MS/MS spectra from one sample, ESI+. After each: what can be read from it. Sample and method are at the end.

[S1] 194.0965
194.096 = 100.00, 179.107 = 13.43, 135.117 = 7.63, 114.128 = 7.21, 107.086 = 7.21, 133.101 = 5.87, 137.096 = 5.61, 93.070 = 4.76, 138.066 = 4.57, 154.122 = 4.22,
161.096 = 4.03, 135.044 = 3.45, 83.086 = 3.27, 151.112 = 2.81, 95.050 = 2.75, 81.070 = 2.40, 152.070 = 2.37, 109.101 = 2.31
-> Fragments with one fitting formula: 83.086 C6H11+. Retention 170 s.

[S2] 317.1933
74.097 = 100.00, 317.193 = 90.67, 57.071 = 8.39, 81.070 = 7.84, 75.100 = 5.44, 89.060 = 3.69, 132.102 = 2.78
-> Fragments with one fitting formula: 81.070 C6H9+, 74.097 C4H12N+, 57.071 C4H9+. Retention 171 s.

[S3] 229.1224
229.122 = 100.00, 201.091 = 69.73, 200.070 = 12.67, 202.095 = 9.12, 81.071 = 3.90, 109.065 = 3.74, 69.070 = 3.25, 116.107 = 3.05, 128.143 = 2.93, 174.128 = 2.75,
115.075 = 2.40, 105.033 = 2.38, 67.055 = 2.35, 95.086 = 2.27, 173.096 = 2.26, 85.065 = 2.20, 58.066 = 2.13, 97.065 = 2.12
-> Best ion formula, uncertain: C15H17O2+. Confidence 0.89. Retention 178 s.
Annotated peaks: 69.070: C5H9+ | 81.071: C6H9+ | 109.065: C7H9O+ | 201.091: C13H13O2+ | 229.122: precursor

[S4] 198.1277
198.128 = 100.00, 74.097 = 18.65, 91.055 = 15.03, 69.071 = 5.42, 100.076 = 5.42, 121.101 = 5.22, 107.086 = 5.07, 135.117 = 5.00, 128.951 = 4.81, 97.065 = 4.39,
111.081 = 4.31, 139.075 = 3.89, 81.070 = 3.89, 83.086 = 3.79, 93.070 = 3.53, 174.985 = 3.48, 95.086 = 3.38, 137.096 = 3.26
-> Composition C14H16N+; not identified further. Retention 169 s.

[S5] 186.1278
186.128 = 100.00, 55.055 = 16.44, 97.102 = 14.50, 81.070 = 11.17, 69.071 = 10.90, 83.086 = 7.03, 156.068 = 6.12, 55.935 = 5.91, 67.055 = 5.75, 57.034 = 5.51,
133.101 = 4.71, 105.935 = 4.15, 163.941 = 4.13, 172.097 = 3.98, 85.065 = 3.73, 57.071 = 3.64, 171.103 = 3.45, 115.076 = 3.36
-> C13H16N+; most likely C13H15N as [M+H]+. No structure assigned. Confidence 0.73. Retention 178 s.
Annotated peaks: 55.055: C4H7+ | 57.071: C4H9+ | 67.055: C5H7+ | 69.071: C5H9+ | 81.070: C6H9+ | 83.086: C6H11+ | 97.102: C7H13+ | 133.101: C10H13+ | 186.128: precursor

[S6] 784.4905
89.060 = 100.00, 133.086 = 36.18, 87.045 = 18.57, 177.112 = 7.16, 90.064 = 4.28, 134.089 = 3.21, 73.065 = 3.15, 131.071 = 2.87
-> Likely HO-PEG17-OH, OCCOCCOCCOCCOCCOCCOCCOCCOCCOCCOCCOCCOCCOCCOCCOCCOCCO (C34H70O18, [M+NH4]+). Likely class: Organooxygen compounds. Confidence 0.87. Retention 179 s.
Annotated peaks: 87.045: C4H7O2+ | 89.060: C4H9O2+ from *CCOCCO | 133.086: C6H13O3+ from *CCOCCOCCO | 177.112: C8H17O4+ from *CCOCCOCCOCCO
Possible structures for C34H70O18 [M+NH4]+ (probability): 87% HO-PEG17-OH, OCCOCCOCCOCCOCCOCCOCCOCCOCCOCCOCCOCCOCCOCCOCCOCCOCCO | 13% something else

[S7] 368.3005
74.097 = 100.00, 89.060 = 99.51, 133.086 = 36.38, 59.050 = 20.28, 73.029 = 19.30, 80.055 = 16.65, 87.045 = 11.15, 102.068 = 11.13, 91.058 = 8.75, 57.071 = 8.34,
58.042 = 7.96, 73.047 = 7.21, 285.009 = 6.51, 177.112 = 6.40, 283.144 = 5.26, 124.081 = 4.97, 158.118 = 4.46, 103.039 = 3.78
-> Fragments with one fitting formula: 133.086 C6H13O3+, 89.060 C4H9O2+, 87.045 C4H7O2+, 74.097 C4H12N+, 73.029 C3H5O2+, 59.050 C3H7O+, 57.071 C4H9+. Retention 171 s.

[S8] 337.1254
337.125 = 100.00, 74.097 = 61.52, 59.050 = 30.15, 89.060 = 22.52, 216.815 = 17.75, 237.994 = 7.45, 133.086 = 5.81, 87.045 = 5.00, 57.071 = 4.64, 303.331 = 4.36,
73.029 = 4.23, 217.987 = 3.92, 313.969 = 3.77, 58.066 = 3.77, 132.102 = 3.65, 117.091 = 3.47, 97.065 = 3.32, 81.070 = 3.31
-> Composition C15H22NaO7+; not identified further. This ion alone may not settle the call. Retention 177 s.

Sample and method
Source given for the study: environmental samples
MS platform: Q Exactive HF
Preparation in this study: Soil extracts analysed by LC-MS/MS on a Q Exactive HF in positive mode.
Sample metadata: method: positive mode LC-MS/MS, Q Exactive HF; material: forest soil; setting: forest
Study: Tuebingen Forest Soil Meta-Metabolome
